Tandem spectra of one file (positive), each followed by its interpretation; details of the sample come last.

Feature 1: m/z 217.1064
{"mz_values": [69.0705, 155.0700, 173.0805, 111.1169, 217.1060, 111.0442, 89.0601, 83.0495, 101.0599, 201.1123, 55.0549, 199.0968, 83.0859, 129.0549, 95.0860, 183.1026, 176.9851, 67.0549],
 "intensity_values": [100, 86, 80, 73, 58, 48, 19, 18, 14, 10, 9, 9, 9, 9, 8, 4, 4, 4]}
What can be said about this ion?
Ion C10H17O5+, likely [M+H]+ of C10H16O5; structure open. Confidence 0.87. Observed at 7.9 min.
Structure candidates, most likely first: Lactone G (AA-DEG), O=C1CCCCC(=O)OCCOCCO1 as [M+H]+ 30% | bis(2-hydroxyethyl) hexanedioate, O=C(CCCCC(=O)OCCO)OCCO as [M+H-H2O]+ 10% | 6-[2-(2-hydroxyethoxy)ethoxy]-6-oxohexanoic acid, O=C(O)CCCCC(=O)OCCOCCO as [M+H-H2O]+ 3% | not listed 57%
Assigned peaks: 55.0549: C4H7+ | 69.0705: C5H9+ | 83.0495: C5H7O+ | 83.0859: C6H11+ | 89.0601: C4H9O2+ | 95.0860: C7H11+ | 101.0599: C5H9O2+ | 111.0442: C6H7O2+ | 111.1169: C8H15+ | 129.0549: C6H9O3+ (loss of C4H8O2) | 155.0700: C8H11O3+ (loss of C2H6O2) | 173.0805: C8H13O4+ (loss of C2H4O) | 199.0968: C10H15O4+ (loss of H2O) | 217.1060: C10H17O5+ precursor

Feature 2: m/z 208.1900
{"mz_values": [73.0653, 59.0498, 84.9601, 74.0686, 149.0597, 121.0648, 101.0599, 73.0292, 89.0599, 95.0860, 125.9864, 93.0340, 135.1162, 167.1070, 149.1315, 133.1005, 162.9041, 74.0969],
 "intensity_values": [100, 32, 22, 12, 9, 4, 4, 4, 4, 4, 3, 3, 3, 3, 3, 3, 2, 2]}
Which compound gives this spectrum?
Ion C10H26NO3+, likely [M+NH4]+ of C10H22O3; structure open. Confidence 0.87. Observed at 7.9 min.
Assigned peaks: 59.0498: C3H7O+ | 73.0653: C4H9O+

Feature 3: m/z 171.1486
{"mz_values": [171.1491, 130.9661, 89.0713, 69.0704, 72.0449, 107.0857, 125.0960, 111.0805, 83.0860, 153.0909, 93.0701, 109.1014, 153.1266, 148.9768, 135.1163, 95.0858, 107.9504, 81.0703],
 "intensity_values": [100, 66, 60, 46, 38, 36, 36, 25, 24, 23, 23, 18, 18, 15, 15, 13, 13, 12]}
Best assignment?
The ion is C9H19N2O+. Confidence 0.96. Observed at 7.9 min.
Assigned peaks: 69.0704: C5H9+ | 72.0449: C3H6NO+ (loss of C6H13N) | 81.0703: C6H9+ (loss of C3H10N2O) | 83.0860: C6H11+ (loss of C3H8N2O) | 89.0713: C3H9N2O+ (loss of C6H10) | 93.0701: C7H9+ (loss of C2H10N2O) | 95.0858: C7H11+ (loss of C2H8N2O) | 107.0857: C8H11+ (loss of CH8N2O) | 109.1014: C8H13+ (loss of CH6N2O) | 111.0805: C7H11O+ (loss of C2H8N2) | 125.0960: C8H13O+ (loss of CH6N2) | 171.1491: C9H19N2O+ precursor

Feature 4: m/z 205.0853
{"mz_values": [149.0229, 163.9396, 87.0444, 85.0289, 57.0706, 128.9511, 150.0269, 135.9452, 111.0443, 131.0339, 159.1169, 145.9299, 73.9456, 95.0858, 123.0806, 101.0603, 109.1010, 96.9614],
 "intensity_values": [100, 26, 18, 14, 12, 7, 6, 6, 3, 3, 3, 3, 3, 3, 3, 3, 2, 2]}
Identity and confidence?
Tentatively Monobutyl phthalate, CCCCOC(=O)c1ccccc1C(=O)O or a related isomer (C12H14O4, [M+H-H2O]+). Class: Benzene and substituted derivatives. Confidence 0.65. Observed at 7.9 min.
Structure candidates for C12H14O4 [M+H-H2O]+, most likely first: Monobutyl phthalate, CCCCOC(=O)c1ccccc1C(=O)O 30% | not listed 70%
Assigned peaks: 57.0706: C4H9+ | 85.0289: C4H5O2+ | 87.0444: C4H7O2+ | 149.0229: C8H5O3+ (loss of C4H8)

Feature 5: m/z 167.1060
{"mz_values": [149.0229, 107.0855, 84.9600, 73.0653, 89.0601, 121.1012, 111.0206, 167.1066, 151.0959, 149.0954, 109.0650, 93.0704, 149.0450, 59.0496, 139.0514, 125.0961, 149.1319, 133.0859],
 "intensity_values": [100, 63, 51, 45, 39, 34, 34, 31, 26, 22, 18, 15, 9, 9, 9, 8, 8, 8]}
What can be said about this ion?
Ion C10H15O2+, likely [M+H]+ of C10H14O2; structure open. Confidence 0.76. Observed at 8.0 min.
Structure candidates for C10H14O2 [M+H]+, most likely first: Idramantone, O=C1C2CC3CC1CC(O)(C3)C2 7% | Nepetalactone, CC1=COC(=O)C2C(C)CCC12 5% | Wine lactone, CC1=CC2OC(=O)C(C)C2CC1 5% | not listed 83%
Assigned peaks: 59.0496: C3H7O+ | 73.0653: C4H9O+ (loss of C6H6O) | 93.0704: C7H9+ (loss of C3H6O2) | 107.0855: C8H11+ (loss of C2H4O2) | 109.0650: C7H9O+ (loss of C3H6O) | 121.1012: C9H13+ (loss of CH2O2) | 125.0961: C8H13O+ (loss of C2H2O) | 149.0954: C10H13O+ (loss of H2O) | 167.1066: C10H15O2+ precursor

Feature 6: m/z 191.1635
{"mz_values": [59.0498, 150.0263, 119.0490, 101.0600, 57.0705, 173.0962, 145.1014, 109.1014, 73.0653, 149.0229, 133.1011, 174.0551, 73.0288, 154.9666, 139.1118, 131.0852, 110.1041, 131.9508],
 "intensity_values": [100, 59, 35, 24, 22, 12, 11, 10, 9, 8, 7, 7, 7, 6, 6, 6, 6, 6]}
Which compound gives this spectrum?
Ion formula probably C10H23O3+. Confidence 0.52. Observed at 8.0 min.
Structure candidates for C10H22O3 [M+H]+, most likely first: 1-(1-butoxypropan-2-yloxy)propan-2-ol, CCCCOCC(C)OCC(C)O 27% | not listed 73%
Assigned peaks: 57.0705: C4H9+ | 59.0498: C3H7O+ | 73.0288: C3H5O2+ | 73.0653: C4H9O+ | 101.0600: C5H9O2+ (loss of C5H14O) | 109.1014: C8H13+ (loss of C2H10O3) | 139.1118: C9H15O+ (loss of CH8O2)

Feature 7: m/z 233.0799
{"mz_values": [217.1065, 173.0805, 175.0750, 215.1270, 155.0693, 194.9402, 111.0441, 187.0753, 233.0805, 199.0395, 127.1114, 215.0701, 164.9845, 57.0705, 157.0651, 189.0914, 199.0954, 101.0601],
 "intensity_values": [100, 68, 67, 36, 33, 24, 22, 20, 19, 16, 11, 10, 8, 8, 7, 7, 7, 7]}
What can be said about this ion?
The ion is C13H13O4+. A better scan would help confirm this. Observed at 8.0 min.

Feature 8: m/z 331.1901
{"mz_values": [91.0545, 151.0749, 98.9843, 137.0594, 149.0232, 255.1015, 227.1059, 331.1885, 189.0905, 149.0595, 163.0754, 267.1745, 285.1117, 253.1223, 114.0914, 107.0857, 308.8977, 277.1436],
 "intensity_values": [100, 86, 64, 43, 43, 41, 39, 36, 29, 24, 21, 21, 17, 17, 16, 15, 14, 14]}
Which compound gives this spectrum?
Tentatively dihydroguaiaretic acid, COc1cc(CC(C)C(C)Cc2ccc(O)c(OC)c2)ccc1O (C20H26O4, [M+H]+). Confidence 0.67. Observed at 8.0 min.
Structure candidates for C20H26O4 [M+H]+, most likely first: dihydroguaiaretic acid, COc1cc(CC(C)C(C)Cc2ccc(O)c(OC)c2)ccc1O 67% | COc1cc2c(cc1O)C1CCC3(C)C(OC=O)CCC3C1CC2 4% | 1-(4-hydroxy-3-methoxyphenyl)-7-phenylheptane-3,5-diol, COc1cc(CCC(O)CC(O)CCc2ccccc2)ccc1O 3% | not listed 26%
Assigned peaks: 91.0545: C7H7+ | 107.0857: C8H11+ | 137.0594: C8H9O2+ | 149.0232: C8H5O3+ | 149.0595: C9H9O2+ | 151.0749: C9H11O2+ | 163.0754: C10H11O2+ | 189.0905: C12H13O2+ | 227.1059: C15H15O2+ | 253.1223: C17H17O2+ (loss of C3H10O2) | 267.1745: C19H23O+ (loss of CH2O2 + H2O) | 277.1436: C16H21O4+ (loss of C4H6) | 331.1885: C20H27O4+ precursor

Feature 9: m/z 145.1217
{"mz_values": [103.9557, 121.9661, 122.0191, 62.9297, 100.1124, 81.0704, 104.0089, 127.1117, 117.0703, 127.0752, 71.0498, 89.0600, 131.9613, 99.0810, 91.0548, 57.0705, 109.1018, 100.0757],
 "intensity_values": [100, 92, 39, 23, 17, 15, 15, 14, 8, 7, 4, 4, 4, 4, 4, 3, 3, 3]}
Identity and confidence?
Ion C8H17O2+, likely [M+H]+ of C8H16O2; structure open. Some main peaks are unassigned, so the spectrum may be mixed. Observed at 8.0 min.

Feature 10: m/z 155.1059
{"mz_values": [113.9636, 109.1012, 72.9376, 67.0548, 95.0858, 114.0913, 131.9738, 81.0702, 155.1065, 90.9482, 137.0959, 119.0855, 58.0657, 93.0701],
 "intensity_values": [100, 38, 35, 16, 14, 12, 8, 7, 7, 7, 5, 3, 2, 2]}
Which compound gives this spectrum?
Ion C9H15O2+, likely [M+H]+ of C9H14O2; structure open. Some main peaks are unassigned, so the spectrum may be mixed. Observed at 8.0 min.

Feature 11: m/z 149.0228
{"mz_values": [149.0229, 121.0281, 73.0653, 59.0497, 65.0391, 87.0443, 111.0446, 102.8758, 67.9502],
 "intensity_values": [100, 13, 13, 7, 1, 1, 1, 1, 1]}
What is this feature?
The ion is C8H5O3+. Possibly formed in the source. Observed at 8.0 min.

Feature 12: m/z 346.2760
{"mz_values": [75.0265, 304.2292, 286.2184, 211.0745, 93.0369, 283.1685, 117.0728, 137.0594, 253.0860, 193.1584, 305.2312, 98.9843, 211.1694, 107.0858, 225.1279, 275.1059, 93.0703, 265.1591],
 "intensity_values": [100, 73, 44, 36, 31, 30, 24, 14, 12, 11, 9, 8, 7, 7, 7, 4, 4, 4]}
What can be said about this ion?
Neutral losses: C3H6 to 304.2292. Fragments with one fitting formula: 107.0858 C8H11+. Tentative formulas, best first: C19H40NO2S+ 0.12. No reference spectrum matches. Observed at 8.1 min.

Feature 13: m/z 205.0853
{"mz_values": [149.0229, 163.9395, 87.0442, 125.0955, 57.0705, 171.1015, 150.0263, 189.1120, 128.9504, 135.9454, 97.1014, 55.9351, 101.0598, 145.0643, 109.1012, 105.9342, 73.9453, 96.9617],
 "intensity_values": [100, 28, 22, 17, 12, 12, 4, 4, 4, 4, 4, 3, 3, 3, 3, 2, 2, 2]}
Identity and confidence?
Tentatively Monobutyl phthalate, CCCCOC(=O)c1ccccc1C(=O)O (C12H14O4, [M+H-H2O]+). Confidence 0.63. Observed at 8.1 min.
Structure candidates for C12H14O4 [M+H-H2O]+, most likely first: Monobutyl phthalate, CCCCOC(=O)c1ccccc1C(=O)O 63% | not listed 37%
Assigned peaks: 57.0705: C4H9+ | 87.0442: C4H7O2+ | 149.0229: C8H5O3+ (loss of C4H8)

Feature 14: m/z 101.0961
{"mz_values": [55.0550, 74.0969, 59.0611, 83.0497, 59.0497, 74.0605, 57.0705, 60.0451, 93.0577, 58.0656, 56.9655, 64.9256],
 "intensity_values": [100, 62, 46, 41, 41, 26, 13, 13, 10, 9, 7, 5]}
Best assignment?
Ion C6H13O+, likely [M+H]+ of C6H12O; structure open. Observed at 8.1 min.

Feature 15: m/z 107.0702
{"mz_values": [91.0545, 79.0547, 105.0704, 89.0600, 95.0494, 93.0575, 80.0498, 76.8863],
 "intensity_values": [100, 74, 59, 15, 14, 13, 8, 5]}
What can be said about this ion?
The ion is C4H11O3+. A better scan would help confirm this. Some main peaks are unassigned, so the spectrum may be mixed. Observed at 8.1 min.

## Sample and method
Listed for the study as a whole: Bacteria, Fungi
Mass spectrometer: Q Exactive Plus
Study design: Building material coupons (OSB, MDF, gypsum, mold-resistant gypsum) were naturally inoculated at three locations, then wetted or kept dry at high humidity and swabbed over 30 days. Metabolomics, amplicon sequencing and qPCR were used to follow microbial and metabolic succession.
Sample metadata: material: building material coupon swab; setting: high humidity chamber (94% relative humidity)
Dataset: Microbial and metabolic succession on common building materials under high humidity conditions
